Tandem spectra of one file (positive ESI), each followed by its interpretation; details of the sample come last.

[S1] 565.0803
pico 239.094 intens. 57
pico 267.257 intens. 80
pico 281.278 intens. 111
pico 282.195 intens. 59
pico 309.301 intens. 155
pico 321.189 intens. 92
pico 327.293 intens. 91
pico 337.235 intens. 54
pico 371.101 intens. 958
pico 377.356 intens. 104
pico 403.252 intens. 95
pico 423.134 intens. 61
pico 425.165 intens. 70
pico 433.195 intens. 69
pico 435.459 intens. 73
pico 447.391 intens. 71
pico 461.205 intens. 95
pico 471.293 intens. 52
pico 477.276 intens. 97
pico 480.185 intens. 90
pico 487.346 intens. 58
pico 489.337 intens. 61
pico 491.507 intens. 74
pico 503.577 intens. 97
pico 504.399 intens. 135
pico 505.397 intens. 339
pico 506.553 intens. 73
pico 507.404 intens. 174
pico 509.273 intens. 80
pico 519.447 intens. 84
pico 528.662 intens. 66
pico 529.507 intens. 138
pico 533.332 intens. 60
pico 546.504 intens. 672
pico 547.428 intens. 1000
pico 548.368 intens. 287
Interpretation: Ion formula probably C16H27N2O16P2+. RT = 80.5 min

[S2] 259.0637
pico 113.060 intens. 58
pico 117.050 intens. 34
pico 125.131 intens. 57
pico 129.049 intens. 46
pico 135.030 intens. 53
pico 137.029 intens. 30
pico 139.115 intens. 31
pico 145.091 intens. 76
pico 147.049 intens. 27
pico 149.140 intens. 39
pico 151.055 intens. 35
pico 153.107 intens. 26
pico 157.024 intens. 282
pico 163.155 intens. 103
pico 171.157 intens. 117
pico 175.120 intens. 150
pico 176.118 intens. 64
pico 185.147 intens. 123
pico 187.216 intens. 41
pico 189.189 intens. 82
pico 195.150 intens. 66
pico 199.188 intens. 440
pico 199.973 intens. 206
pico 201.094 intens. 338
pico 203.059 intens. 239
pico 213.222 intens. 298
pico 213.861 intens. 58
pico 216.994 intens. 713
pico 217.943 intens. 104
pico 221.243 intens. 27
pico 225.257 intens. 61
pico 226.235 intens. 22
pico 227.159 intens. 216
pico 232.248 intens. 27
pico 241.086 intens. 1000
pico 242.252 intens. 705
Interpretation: Low-mass fragments fit 135.030 C5H3N4O+, 113.060 C6H9O2+. No formula scored well. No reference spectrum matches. RT = 80.6 min

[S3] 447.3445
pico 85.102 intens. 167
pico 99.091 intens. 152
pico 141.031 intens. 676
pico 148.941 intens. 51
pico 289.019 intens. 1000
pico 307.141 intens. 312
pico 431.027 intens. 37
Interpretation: Low-mass fragments fit 99.091 C5H11N2+, 85.102 C6H13+. No formula scored well. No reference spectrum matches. RT = 81.2 min

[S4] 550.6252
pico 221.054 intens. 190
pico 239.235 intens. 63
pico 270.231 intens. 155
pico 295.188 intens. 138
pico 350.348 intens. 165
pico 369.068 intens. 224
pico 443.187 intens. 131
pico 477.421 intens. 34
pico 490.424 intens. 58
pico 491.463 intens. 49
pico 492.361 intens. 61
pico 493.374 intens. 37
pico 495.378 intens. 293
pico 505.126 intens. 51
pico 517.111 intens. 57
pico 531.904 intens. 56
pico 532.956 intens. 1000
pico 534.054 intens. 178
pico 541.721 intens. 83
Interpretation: Ion formula probably C38H80N+. RT = 82.2 min

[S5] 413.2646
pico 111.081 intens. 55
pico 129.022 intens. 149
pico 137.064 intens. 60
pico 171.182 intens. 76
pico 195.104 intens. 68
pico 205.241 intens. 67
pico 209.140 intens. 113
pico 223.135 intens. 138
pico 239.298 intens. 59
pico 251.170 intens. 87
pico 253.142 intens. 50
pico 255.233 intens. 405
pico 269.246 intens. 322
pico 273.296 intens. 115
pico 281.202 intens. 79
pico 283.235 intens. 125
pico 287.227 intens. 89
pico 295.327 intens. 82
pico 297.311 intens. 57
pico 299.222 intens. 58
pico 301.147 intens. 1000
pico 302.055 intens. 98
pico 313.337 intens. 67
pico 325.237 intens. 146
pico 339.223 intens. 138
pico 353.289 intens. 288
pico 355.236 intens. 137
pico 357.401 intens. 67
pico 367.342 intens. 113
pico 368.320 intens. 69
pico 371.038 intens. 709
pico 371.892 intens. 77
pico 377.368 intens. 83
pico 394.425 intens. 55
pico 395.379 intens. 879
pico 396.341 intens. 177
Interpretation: Ion formula probably C24H38NaO4+. Some main peaks are unassigned, so the spectrum may be mixed. RT = 82.5 min

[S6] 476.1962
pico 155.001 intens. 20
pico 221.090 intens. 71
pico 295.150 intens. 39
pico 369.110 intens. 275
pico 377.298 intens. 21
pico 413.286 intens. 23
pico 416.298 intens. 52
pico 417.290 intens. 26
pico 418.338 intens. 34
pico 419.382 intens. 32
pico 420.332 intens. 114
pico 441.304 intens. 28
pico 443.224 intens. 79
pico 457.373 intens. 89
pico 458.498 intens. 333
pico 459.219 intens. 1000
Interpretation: Likely siloxane background ion. A better scan would help confirm this. (p = 0.93). RT = 82.6 min

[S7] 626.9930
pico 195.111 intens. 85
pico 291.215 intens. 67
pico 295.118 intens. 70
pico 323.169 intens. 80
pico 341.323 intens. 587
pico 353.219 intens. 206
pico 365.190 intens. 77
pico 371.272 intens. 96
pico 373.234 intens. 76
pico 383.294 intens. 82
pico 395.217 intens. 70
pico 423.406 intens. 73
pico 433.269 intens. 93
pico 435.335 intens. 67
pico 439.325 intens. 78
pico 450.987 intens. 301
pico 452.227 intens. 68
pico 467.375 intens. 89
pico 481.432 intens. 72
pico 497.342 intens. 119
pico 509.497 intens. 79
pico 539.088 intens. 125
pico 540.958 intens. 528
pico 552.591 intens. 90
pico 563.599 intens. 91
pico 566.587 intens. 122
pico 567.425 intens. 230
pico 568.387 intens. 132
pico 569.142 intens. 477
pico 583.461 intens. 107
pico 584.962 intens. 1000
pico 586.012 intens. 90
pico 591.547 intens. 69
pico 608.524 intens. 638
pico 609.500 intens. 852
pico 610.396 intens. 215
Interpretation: Likely inorganic or metal-containing ion. A better scan would help confirm this. (p = 0.78). RT = 83.3 min

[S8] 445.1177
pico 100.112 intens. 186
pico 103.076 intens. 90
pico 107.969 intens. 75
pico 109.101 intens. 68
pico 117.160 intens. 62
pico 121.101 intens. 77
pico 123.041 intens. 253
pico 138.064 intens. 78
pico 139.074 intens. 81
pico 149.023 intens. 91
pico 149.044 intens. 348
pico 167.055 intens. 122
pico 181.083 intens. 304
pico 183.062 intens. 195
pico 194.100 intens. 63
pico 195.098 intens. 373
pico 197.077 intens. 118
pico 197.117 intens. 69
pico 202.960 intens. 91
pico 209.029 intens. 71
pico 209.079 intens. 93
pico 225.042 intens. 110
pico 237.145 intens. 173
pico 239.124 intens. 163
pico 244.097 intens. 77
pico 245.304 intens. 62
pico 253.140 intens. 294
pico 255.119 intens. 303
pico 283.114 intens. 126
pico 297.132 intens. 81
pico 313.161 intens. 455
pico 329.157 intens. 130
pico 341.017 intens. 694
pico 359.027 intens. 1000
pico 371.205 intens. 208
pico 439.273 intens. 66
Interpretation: Low-mass fragments fit 121.101 C9H13+, 109.101 C8H13+, 103.076 C5H11O2+, 100.112 C6H14N+. No formula scored well. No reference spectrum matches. RT = 85.0 min

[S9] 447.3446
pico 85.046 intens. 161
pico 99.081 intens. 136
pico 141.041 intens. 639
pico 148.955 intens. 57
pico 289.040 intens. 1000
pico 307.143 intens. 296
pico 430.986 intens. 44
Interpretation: Ion formula probably C28H47O4+. Some main peaks are unassigned, so the spectrum may be mixed. RT = 85.3 min

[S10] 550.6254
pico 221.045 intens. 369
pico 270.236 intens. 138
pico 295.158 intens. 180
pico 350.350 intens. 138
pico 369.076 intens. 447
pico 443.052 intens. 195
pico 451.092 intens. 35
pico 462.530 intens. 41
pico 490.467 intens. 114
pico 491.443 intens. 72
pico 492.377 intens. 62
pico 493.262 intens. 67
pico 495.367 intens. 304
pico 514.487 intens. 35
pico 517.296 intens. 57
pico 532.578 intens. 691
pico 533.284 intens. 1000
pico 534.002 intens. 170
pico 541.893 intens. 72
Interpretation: Ion formula probably C38H80N+. RT = 85.6 min

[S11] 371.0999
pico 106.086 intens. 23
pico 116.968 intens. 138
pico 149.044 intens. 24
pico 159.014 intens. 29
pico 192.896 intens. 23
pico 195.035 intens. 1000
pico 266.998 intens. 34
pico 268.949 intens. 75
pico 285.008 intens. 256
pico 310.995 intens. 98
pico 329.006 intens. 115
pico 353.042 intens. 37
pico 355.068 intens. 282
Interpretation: Likely siloxane background ion. A better scan would help confirm this. (p = 0.93). RT = 85.7 min

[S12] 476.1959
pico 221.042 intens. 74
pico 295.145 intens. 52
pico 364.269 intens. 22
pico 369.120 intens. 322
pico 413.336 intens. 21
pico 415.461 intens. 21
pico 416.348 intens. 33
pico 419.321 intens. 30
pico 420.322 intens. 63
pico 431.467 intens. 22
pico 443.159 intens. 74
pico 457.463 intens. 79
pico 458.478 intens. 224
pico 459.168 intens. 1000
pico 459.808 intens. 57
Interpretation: No formula scored well. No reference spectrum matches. RT = 85.8 min

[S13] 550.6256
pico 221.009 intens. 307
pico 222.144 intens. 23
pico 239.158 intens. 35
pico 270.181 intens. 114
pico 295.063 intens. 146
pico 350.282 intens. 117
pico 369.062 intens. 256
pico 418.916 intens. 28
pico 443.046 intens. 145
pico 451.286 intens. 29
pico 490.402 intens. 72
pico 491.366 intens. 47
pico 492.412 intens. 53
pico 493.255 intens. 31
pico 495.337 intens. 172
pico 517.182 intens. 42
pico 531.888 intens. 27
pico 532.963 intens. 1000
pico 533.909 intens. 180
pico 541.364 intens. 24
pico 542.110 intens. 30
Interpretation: Ion formula probably C38H80N+. RT = 86.8 min

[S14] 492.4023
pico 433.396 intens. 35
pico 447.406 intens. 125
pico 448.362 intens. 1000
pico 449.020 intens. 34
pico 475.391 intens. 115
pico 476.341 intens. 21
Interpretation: Ion formula probably C30H54NO4+. A better scan would help confirm this. Some main peaks are unassigned, so the spectrum may be mixed. RT = 86.8 min

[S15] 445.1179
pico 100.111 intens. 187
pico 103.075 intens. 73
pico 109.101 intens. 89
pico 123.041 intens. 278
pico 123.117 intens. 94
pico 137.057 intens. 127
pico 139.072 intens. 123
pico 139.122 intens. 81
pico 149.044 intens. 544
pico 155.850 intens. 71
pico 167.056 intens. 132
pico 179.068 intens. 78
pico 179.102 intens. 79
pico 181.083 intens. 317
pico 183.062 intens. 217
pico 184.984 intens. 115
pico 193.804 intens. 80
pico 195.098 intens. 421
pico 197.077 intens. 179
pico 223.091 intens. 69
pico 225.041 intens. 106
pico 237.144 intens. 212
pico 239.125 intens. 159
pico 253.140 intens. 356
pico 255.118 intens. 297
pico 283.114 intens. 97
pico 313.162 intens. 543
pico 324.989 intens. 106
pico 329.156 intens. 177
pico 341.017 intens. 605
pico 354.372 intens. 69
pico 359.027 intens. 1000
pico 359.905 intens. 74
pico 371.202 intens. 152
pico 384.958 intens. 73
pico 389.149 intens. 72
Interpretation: Low-mass fragments fit 167.056 C6H7N4O2+, 139.122 C8H15N2+, 123.117 C9H15+, 109.101 C8H13+, 103.075 C5H11O2+, 100.111 C6H14N+. No formula scored well. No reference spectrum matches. RT = 87.2 min

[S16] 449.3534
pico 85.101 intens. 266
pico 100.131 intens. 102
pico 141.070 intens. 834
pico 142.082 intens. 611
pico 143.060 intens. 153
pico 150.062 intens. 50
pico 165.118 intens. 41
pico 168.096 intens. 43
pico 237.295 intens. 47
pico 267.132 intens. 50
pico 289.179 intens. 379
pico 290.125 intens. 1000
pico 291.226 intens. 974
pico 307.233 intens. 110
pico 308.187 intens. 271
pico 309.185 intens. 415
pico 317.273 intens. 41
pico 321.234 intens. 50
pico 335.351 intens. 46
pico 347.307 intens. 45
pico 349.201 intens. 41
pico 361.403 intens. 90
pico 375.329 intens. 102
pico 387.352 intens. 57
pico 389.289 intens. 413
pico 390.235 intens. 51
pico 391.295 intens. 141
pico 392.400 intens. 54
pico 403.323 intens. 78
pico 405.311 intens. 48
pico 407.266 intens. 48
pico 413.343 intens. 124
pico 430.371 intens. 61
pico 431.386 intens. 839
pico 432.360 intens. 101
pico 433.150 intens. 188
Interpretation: Low-mass fragments fit 143.060 C9H7N2+, 141.070 C11H9+, 85.101 C6H13+. No formula scored well. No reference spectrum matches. RT = 88.0 min

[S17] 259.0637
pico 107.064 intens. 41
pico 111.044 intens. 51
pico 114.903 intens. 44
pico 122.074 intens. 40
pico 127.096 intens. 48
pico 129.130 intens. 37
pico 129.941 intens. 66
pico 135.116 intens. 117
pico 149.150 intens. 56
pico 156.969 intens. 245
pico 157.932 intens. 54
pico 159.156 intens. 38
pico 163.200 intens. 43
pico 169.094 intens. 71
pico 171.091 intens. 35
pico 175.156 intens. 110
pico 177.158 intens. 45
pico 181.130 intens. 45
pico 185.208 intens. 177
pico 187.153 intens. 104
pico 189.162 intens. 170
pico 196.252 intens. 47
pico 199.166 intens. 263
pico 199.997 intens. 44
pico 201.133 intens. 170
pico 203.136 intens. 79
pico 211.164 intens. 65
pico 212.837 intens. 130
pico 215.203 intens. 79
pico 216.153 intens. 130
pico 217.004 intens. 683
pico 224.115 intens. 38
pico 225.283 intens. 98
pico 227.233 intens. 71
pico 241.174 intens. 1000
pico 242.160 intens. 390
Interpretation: Low-mass fragments fit 135.116 C10H15+, 111.044 C6H7O2+. No formula scored well. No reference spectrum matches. RT = 88.8 min

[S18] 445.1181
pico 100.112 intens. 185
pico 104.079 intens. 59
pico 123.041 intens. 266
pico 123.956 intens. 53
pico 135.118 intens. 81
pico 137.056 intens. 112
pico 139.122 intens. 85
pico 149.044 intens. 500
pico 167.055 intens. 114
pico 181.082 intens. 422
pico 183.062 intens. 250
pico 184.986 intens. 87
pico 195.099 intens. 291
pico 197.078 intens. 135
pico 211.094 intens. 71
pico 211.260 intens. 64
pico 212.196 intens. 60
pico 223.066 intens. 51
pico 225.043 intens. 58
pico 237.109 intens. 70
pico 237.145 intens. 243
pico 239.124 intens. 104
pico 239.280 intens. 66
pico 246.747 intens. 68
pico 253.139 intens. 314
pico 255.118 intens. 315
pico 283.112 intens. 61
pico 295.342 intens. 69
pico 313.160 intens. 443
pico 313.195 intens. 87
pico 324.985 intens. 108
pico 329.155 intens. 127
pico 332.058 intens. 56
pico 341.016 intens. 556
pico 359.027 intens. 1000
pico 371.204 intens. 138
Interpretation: Low-mass fragments fit 139.122 C8H15N2+, 100.112 C6H14N+. No formula scored well. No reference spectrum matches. RT = 89.5 min

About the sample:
Source: Mus musculus
Instrument: LTQ Orbitrap Velos Pro
Sample metadata: method: lipidomics LC-MS/MS positive mode, LTQ Orbitrap Velos Pro; material: lung; time: 2 days
Study: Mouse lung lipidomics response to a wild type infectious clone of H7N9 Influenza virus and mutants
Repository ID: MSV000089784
